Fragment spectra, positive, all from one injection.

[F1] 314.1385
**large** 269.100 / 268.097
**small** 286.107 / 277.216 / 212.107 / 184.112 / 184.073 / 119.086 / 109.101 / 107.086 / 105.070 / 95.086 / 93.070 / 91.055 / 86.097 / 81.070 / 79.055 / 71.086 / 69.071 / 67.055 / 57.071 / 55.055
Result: [M+H]+ of C18H19NO4, probably Coumarin 314, CCOC(=O)c1cc2cc3c4c(c2oc1=O)CCCN4CCC3. A better scan would help confirm this. Estimated probability 0.76. Elutes at 163 s.
Candidates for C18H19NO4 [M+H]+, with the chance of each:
- Coumarin 314, CCOC(=O)c1cc2cc3c4c(c2oc1=O)CCCN4CCC3 (0.76)
- CCOC(=O)C1=Cc2cc3c4c(c2OC1)C(=O)CCN4CCC3 (0.03)
- CCOC(=O)c1c(O)c(-c2ccccc2)c(=O)n2c1CCCC2 (0.03)
- other (0.18)
Annotated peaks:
- 286.107 = C16H16NO4+
- 268.097 = C16H14NO3+
- 212.107 = C14H14NO+
- 184.112 = C13H14N+
- 95.086 = C7H11+
- 93.070 = C7H9+
- 91.055 = C7H7+ benzyl/tropylium
- 81.070 = C6H9+
- 79.055 = C6H7+
- 71.086 = C5H11+
- 69.071 = C5H9+
- 67.055 = C5H7+
- 57.071 = C4H9+
- 55.055 = C4H7+

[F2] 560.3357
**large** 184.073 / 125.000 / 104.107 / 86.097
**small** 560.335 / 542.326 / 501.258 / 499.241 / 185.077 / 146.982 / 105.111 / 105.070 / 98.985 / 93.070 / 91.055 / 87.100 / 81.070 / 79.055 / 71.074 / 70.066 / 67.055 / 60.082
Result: Likely formula C28H50NO8P ([M+H]+, ion C28H51NO8P+). Likely class: Glycerophospholipids. Estimated probability 0.98. Elutes at 163 s.
Annotated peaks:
- 560.335 = C28H51NO8P+ (precursor)
- 542.326 = C28H49NO7P+
- 184.073 = C5H15NO4P+
- 125.000 = C2H6O4P+
- 104.107 = C5H14NO+
- 98.985 = H4O4P+
- 91.055 = C7H7+
- 86.097 = C5H12N+
- 81.070 = C6H9+
- 60.082 = C3H10N+

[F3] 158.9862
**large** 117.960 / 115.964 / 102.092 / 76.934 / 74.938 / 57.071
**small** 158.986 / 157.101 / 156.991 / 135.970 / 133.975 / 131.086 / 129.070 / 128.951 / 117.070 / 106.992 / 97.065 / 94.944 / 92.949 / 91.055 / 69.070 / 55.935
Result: Likely inorganic or metal-containing ion. A better scan would help confirm this. Estimated probability 0.78. Elutes at 164 s.

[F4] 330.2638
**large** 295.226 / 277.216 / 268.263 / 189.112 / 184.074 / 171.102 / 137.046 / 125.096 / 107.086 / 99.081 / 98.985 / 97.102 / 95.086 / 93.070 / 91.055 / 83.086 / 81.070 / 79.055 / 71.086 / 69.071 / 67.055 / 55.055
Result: Candidate ion formulas, none certain: C18H36NO4+ (score 0.83, explains 90%). Assuming C18H36NO4+: fragment formulas: 295.226 C18H31O3+, 277.216 C18H29O2+, 268.263 C17H34NO+, 189.112 C9H17O4+, 171.102 C9H15O3+, 125.096 C8H13O+, 107.086 C8H11+, 99.081 C6H11O+, 97.102 C7H13+, 95.086 C7H11+, 93.070 C7H9+, 91.055 C7H7+, 83.086 C6H11+, 81.070 C6H9+, 79.055 C6H7+, 71.086 C5H11+, 69.071 C5H9+, 67.055 C5H7+, 55.055 C4H7+. Elutes at 163 s.

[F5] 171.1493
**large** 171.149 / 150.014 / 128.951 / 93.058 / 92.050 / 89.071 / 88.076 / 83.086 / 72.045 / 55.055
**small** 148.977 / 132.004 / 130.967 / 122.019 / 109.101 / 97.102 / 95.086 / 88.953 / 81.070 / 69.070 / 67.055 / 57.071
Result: Likely formula C9H18N2O ([M+H]+, ion C9H19N2O+). Estimated probability 0.82. Elutes at 164 s.
Annotated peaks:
- 171.149 = C9H19N2O+ (precursor)
- 109.101 = C8H13+
- 97.102 = C7H13+
- 95.086 = C7H11+
- 93.058 = C6H7N+•
- 92.050 = C6H6N+
- 89.071 = C3H9N2O+
- 88.076 = C4H10NO+
- 83.086 = C6H11+
- 81.070 = C6H9+
- 72.045 = C3H6NO+
- 69.070 = C5H9+
- 67.055 = C5H7+
- 57.071 = C4H9+
- 55.055 = C4H7+

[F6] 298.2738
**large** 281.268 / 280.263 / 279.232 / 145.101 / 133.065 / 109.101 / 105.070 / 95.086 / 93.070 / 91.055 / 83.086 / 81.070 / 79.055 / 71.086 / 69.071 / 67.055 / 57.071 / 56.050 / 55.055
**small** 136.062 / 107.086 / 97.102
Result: Tentatively the lipid SPB 18:2;O2 (C18H35NO2, [M+H]+). Estimated probability 0.53. Elutes at 163 s.
Annotated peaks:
- 280.263 = C18H34NO+
- 145.101 = C11H13+
- 109.101 = C8H13+
- 107.086 = C8H11+
- 105.070 = C8H9+
- 97.102 = C7H13+
- 95.086 = C7H11+
- 93.070 = C7H9+
- 91.055 = C7H7+
- 83.086 = C6H11+
- 81.070 = C6H9+
- 79.055 = C6H7+
- 71.086 = C5H11+
- 69.071 = C5H9+
- 67.055 = C5H7+
- 57.071 = C4H9+
- 56.050 = C3H6N+
- 55.055 = C4H7+

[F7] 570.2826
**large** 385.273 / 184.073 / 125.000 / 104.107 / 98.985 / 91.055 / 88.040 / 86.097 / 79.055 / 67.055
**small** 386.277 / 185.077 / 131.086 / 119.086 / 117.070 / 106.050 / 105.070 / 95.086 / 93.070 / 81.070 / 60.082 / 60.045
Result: Tentatively the lipid LPS 22:6 (C28H44NO9P, [M+H]+). A better scan would help confirm this. Estimated probability 0.58. Elutes at 164 s.
Annotated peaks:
- 184.073 = C5H15NO4P+
- 131.086 = C10H11+
- 125.000 = C2H6O4P+
- 119.086 = C9H11+
- 117.070 = C9H9+
- 106.050 = C3H8NO3+
- 105.070 = C8H9+
- 104.107 = C5H14NO+
- 98.985 = H4O4P+
- 95.086 = C7H11+
- 93.070 = C7H9+
- 91.055 = C7H7+
- 88.040 = C3H6NO2+
- 86.097 = C5H12N+
- 81.070 = C6H9+
- 79.055 = C6H7+
- 67.055 = C5H7+
- 60.082 = C3H10N+
- 60.045 = C2H6NO+

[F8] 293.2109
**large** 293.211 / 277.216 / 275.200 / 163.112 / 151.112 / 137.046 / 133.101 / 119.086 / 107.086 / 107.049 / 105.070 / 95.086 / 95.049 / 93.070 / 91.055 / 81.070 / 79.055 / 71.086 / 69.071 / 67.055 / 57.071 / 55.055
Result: The ion is C18H29O3+. Likely class: Fatty Acyls. Estimated probability 1.00. Elutes at 162 s.
Annotated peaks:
- 293.211 = C18H29O3+ (precursor)
- 275.200 = C18H27O2+
- 163.112 = C11H15O+
- 151.112 = C10H15O+
- 133.101 = C10H13+
- 119.086 = C9H11+
- 107.086 = C8H11+
- 107.049 = C7H7O+
- 105.070 = C8H9+
- 95.086 = C7H11+
- 95.049 = C6H7O+
- 93.070 = C7H9+
- 91.055 = C7H7+
- 81.070 = C6H9+
- 79.055 = C6H7+
- 71.086 = C5H11+
- 69.071 = C5H9+
- 67.055 = C5H7+
- 57.071 = C4H9+
- 55.055 = C4H7+

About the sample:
Instrument: Q Exactive
Run type: pooled QC
Method: C8 column, positive mode, Q Exactive
Project: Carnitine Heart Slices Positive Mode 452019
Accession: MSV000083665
